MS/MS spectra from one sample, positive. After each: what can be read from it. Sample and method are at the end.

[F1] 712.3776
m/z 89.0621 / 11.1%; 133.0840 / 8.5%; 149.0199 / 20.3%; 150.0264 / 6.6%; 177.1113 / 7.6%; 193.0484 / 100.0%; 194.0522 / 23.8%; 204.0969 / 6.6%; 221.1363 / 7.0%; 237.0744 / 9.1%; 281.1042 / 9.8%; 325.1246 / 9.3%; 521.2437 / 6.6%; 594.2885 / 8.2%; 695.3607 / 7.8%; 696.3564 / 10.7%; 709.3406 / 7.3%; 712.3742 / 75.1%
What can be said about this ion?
Ion C32H58NO16+, likely [M+NH4]+ of C32H54O16; structure open. This scan alone may not settle the call. Retention 3.9 min.
Annotated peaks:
- m/z 712.3742 C32H58NO16+ (precursor)
- m/z 696.3564 C32H56O16+•
- m/z 594.2885 C30H44NO11+ (C2H14O5 lost)
- m/z 521.2437 C20H41O15+ (C12H17NO lost)
- m/z 237.0744 C12H13O5+
- m/z 193.0484 C10H9O4+
- m/z 177.1113 C8H17O4+

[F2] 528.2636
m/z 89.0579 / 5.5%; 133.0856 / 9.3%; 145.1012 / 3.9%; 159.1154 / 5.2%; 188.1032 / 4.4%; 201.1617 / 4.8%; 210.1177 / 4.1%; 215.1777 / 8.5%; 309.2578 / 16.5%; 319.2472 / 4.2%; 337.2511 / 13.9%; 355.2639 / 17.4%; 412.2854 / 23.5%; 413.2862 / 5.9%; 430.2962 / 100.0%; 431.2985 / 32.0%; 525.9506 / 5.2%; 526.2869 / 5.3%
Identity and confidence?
Ion C26H42NO8S+, likely [M+H]+ of C26H41NO8S; structure open. Retention 4.0 min.

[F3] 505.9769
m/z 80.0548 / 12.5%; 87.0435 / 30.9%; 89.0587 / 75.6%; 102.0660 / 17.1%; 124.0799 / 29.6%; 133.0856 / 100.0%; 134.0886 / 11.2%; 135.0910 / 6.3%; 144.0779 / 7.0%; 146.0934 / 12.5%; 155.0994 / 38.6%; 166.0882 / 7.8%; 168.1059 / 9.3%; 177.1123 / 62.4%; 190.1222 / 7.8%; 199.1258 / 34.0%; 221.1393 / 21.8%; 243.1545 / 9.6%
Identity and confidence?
Low-mass fragments fit 135.0910 C8H11N2+, 133.0856 C6H13O3+, 102.0660 C3H8N3O+, 89.0587 C4H9O2+, 87.0435 C4H7O2+. Possible markers: 133.0856 (polyethylene glycol unit), 89.0587 (polyethylene glycol unit). Formula candidates: C10H14N5O13P2S+ 0.34. Retention 4.0 min.

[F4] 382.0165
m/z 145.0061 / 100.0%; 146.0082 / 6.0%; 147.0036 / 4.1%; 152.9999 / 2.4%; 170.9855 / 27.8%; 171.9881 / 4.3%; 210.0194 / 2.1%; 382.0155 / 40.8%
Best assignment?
Likely 5'-Carboxy meloxicam, CN1C(C(=O)Nc2ncc(C(=O)O)s2)=C(O)c2ccccc2S1(=O)=O (C14H11N3O6S2, [M+H]+). Class: Benzothiazines. Retention 4.1 min.
Annotated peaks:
- m/z 382.0155 C14H12N3O6S2+ (precursor)
- m/z 170.9855 C5H3N2O3S+ (*C(=O)Nc1ncc(C(=O)O)s1)
- m/z 145.0061 C4H5N2O2S+ (*Nc1ncc(C(=O)O)s1)
Candidates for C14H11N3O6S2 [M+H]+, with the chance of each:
- 0.79 5'-Carboxy meloxicam, CN1C(C(=O)Nc2ncc(C(=O)O)s2)=C(O)c2ccccc2S1(=O)=O
- 0.21 not listed

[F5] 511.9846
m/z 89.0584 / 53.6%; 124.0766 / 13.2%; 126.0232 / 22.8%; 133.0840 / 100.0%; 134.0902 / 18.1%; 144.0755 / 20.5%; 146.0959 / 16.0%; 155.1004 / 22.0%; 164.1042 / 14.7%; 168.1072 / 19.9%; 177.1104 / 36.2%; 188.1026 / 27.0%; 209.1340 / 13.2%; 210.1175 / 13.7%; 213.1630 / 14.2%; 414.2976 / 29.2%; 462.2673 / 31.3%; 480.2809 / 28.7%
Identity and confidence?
Low-mass fragments fit 146.0959 C10H12N+, 144.0755 C5H10N3O2+. Retention 4.0 min.

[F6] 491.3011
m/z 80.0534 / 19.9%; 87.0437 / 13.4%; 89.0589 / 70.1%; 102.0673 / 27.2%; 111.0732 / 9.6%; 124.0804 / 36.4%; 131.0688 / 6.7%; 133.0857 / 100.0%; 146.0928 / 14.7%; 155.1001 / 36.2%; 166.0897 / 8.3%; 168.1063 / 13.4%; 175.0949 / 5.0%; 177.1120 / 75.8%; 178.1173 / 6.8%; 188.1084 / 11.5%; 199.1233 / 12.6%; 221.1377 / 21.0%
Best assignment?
Low-mass fragments fit 133.0857 C6H13O3+, 89.0589 C4H9O2+, 87.0437 C4H7O2+. Possible markers: 133.0857 (polyethylene glycol unit), 89.0589 (polyethylene glycol unit). Retention 3.9 min.

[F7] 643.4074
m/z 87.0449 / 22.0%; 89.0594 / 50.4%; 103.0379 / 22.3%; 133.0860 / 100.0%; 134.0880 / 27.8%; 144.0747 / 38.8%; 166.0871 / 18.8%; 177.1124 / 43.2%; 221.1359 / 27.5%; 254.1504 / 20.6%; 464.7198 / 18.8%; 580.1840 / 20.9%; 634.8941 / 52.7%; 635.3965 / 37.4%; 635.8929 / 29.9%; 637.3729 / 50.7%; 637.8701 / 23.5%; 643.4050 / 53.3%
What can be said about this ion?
Best ion formula, uncertain: C34H59O11+. This scan alone may not settle the call. Some main peaks are unassigned, so the spectrum may be mixed. Retention 3.8 min.

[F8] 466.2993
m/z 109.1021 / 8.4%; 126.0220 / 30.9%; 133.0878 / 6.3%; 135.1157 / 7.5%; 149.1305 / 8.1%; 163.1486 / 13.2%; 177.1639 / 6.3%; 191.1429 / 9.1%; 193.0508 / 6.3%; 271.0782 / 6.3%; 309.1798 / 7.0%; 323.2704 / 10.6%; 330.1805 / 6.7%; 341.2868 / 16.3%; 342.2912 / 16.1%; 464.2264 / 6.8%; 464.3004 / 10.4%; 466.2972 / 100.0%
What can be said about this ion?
[M+H-H2O]+ of C26H45NO5S; a weak lead is Taurolithocholic acid, CC(CCC(=O)NCCS(=O)(=O)O)C1CCC2C3CCC4CC(O)CCC4(C)C3CCC12C or something close to it. Retention 4.0 min.

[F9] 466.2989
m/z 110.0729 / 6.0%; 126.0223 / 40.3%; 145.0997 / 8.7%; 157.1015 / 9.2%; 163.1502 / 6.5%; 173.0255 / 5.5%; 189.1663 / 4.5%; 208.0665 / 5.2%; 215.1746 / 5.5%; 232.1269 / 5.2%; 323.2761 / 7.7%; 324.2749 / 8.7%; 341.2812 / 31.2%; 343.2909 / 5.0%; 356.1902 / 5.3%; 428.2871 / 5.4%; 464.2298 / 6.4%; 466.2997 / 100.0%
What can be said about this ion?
No confident match or formula. Retention 4.0 min.

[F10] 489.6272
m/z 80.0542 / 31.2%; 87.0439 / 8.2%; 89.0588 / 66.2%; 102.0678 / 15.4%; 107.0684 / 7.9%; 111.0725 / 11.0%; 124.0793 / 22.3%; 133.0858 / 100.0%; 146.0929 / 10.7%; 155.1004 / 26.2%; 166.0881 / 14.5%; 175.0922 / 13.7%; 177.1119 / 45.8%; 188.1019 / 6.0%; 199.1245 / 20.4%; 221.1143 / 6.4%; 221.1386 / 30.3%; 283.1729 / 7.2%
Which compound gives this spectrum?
Low-mass fragments fit 133.0858 C6H13O3+, 89.0588 C4H9O2+, 87.0439 C4H7O2+. Possible markers: 133.0858 (polyethylene glycol unit), 89.0588 (polyethylene glycol unit). Retention 3.9 min.

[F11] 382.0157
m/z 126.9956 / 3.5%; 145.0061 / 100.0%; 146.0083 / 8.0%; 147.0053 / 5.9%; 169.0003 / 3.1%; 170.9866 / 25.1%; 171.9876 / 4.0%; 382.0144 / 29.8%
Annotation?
Likely 5'-Carboxy meloxicam, CN1C(C(=O)Nc2ncc(C(=O)O)s2)=C(O)c2ccccc2S1(=O)=O (C14H11N3O6S2, [M+H]+). Class: Benzothiazines. Retention 4.1 min.
Annotated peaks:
- m/z 382.0144 C14H12N3O6S2+ (precursor)
- m/z 145.0061 C4H5N2O2S+ (*Nc1ncc(C(=O)O)s1)
Candidates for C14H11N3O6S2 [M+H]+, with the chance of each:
- 0.78 5'-Carboxy meloxicam, CN1C(C(=O)Nc2ncc(C(=O)O)s2)=C(O)c2ccccc2S1(=O)=O
- 0.22 not listed

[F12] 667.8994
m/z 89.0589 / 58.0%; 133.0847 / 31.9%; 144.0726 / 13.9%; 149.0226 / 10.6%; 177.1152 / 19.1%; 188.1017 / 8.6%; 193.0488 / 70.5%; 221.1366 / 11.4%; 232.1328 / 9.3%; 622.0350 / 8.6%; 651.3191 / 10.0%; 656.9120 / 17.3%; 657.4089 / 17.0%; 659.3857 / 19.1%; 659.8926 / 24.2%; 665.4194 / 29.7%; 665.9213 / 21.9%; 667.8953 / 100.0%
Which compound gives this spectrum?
Low-mass fragments fit 89.0589 C4H9O2+. Possible markers: 89.0589 (polyethylene glycol unit). Retention 3.8 min.

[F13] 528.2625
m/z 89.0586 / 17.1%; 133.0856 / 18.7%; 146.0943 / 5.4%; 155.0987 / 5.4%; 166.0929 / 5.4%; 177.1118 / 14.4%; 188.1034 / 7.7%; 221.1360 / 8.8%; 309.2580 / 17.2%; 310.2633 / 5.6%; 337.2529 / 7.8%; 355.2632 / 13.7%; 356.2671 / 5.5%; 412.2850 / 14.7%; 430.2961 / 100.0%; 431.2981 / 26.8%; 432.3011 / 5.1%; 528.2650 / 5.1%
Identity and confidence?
Ion C26H42NO8S+, likely [M+H]+ of C26H41NO8S; structure open. Retention 4.0 min.

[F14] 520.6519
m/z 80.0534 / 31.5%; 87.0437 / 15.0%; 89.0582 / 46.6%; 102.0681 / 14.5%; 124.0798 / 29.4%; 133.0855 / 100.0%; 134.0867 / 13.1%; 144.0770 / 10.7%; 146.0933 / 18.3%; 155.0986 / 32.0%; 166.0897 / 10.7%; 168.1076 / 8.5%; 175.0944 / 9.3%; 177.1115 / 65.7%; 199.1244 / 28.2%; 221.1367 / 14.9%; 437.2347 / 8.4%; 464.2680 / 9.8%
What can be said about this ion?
Low-mass fragments fit 133.0855 C6H13O3+, 87.0437 C4H7O2+. Possible markers: 133.0855 (polyethylene glycol unit). Retention 4.0 min.

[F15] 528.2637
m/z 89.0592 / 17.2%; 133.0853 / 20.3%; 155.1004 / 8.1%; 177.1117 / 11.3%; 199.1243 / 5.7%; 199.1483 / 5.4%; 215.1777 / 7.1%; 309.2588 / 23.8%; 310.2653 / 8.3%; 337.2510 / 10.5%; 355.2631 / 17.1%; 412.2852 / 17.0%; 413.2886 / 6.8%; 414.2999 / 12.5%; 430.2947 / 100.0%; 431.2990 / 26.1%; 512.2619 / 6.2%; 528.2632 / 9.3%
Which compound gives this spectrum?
Ion C26H42NO8S+, likely [M+H]+ of C26H41NO8S; structure open. Retention 4.0 min.
Annotated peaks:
- m/z 528.2632 C26H42NO8S+ (precursor)
- m/z 430.2947 C26H40NO4+ (H2O4S lost)
- m/z 412.2852 C23H42NO3S+ (C3O5 lost)
- m/z 355.2631 C24H35O2+ (C2H7NO6S lost)
- m/z 337.2510 C24H33O+ (C2H9NO7S lost)
- m/z 309.2588 C20H37S+
- m/z 215.1777 C16H23+
- m/z 199.1483 C15H19+
- m/z 177.1117 C8H17O4+
- m/z 133.0853 C6H13O3+
- m/z 89.0592 C4H9O2+

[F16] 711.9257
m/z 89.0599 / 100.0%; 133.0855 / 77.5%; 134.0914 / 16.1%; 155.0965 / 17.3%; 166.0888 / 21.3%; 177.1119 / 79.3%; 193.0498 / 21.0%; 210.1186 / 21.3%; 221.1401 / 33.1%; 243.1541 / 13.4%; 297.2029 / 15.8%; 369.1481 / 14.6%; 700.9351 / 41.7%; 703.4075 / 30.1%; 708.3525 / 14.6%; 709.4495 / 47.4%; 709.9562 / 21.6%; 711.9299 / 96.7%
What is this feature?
Low-mass fragments fit 133.0855 C6H13O3+, 89.0599 C4H9O2+. Possible markers: 133.0855 (polyethylene glycol unit), 89.0599 (polyethylene glycol unit). Retention 3.9 min.

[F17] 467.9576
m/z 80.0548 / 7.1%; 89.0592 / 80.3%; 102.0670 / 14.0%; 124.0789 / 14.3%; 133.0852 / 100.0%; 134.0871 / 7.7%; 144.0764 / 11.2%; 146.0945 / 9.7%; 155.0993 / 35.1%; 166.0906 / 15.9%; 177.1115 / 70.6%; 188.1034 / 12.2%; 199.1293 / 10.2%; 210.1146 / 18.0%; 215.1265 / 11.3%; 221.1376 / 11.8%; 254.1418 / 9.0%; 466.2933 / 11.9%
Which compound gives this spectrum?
Low-mass fragments fit 144.0764 C5H10N3O2+, 133.0852 C6H13O3+, 89.0592 C4H9O2+. Possible markers: 133.0852 (polyethylene glycol unit), 89.0592 (polyethylene glycol unit). Retention 3.9 min.

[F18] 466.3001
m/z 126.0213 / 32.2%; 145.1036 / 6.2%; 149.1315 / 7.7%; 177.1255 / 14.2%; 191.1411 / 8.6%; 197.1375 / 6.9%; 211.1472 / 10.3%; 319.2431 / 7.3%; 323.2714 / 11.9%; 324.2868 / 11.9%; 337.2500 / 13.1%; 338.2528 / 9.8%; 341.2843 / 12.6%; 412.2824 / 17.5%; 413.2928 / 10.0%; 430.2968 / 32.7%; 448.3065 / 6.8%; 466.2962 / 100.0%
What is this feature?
Composition C26H44NO4S+; not identified further. This scan alone may not settle the call. Retention 4.1 min.

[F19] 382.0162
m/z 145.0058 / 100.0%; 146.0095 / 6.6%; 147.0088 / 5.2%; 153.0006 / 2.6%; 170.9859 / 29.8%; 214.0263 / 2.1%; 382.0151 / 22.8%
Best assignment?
Likely 5'-Carboxy meloxicam, CN1C(C(=O)Nc2ncc(C(=O)O)s2)=C(O)c2ccccc2S1(=O)=O (C14H11N3O6S2, [M+H]+). Retention 4.1 min.
Annotated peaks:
- m/z 382.0151 C14H12N3O6S2+ (precursor)
- m/z 170.9859 C5H3N2O3S+ (*C(=O)Nc1ncc(C(=O)O)s1)
- m/z 145.0058 C4H5N2O2S+ (*Nc1ncc(C(=O)O)s1)
Candidates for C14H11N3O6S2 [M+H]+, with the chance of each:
- 0.78 5'-Carboxy meloxicam, CN1C(C(=O)Nc2ncc(C(=O)O)s2)=C(O)c2ccccc2S1(=O)=O
- 0.22 not listed

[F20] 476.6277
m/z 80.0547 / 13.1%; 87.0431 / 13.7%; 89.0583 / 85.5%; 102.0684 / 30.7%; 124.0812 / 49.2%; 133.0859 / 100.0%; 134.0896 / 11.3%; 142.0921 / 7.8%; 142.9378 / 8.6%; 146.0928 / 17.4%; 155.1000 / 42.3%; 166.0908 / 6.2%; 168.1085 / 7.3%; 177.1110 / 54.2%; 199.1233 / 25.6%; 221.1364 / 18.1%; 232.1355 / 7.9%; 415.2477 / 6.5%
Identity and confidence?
Low-mass fragments fit 133.0859 C6H13O3+, 87.0431 C4H7O2+. Possible markers: 133.0859 (polyethylene glycol unit). Retention 3.9 min.

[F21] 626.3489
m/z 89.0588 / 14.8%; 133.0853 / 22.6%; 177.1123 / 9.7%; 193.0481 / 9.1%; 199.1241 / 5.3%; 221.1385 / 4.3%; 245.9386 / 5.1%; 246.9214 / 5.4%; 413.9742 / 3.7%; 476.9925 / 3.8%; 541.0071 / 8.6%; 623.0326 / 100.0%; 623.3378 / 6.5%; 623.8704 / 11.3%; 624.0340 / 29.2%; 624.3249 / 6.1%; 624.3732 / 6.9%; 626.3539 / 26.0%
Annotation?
Best ion formula, uncertain: C30H53NNaO11+. Another ion of the same compound would help confirm this. Some main peaks are unassigned, so the spectrum may be mixed. Retention 3.8 min.

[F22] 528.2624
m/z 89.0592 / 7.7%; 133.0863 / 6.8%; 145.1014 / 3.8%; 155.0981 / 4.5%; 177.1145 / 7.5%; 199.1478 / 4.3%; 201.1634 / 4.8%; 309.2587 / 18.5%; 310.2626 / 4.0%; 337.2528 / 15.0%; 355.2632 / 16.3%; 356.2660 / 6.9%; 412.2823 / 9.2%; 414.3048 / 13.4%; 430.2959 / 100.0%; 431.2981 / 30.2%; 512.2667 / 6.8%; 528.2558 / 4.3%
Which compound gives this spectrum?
Best ion formula, uncertain: C26H42NO8S+. This scan alone may not settle the call. Retention 4.0 min.

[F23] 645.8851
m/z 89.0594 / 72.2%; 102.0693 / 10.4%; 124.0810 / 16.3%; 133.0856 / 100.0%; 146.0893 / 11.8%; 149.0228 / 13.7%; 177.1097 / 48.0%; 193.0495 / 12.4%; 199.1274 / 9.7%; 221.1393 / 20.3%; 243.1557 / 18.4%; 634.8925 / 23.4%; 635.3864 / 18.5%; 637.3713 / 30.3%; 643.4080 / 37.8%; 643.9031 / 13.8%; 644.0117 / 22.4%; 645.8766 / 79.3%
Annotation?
Low-mass fragments fit 133.0856 C6H13O3+, 89.0594 C4H9O2+. Possible markers: 133.0856 (polyethylene glycol unit), 89.0594 (polyethylene glycol unit). Retention 3.8 min.

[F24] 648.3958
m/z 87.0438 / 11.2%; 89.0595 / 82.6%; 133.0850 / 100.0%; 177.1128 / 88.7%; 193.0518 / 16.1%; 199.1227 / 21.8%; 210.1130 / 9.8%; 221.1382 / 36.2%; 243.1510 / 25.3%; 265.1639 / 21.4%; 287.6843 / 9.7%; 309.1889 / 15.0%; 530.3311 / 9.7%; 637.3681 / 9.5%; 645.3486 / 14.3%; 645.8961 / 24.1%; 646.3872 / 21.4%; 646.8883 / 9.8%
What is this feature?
Best ion formula, uncertain: C32H58NO12+. This scan alone may not settle the call. Retention 3.9 min.
Annotated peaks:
- m/z 530.3311 C27H48NO9+ (C5H10O3 lost)
- m/z 309.1889 C14H29O7+
- m/z 265.1639 C12H25O6+
- m/z 221.1382 C10H21O5+
- m/z 193.0518 C13H7NO+•
- m/z 133.0850 C6H13O3+
- m/z 89.0595 C4H9O2+
- m/z 87.0438 C4H7O2+

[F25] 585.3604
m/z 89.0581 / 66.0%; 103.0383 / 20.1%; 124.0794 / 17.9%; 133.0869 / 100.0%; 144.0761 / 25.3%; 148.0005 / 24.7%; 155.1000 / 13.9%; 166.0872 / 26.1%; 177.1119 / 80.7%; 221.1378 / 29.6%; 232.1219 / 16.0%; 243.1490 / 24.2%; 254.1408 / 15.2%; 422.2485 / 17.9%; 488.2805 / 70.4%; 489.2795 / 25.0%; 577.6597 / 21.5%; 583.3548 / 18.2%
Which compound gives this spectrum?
Low-mass fragments fit 144.0761 C5H10N3O2+, 103.0383 C4H7O3+. Retention 4.1 min.

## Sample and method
Sample origin: Homo sapiens
Acquired on: maXis impact HD
Material: stool (fecal swab)
Method: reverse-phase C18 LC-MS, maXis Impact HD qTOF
Extract: 90% ethanol-water
Data set: American Gut Phase 1 - Metabolomics
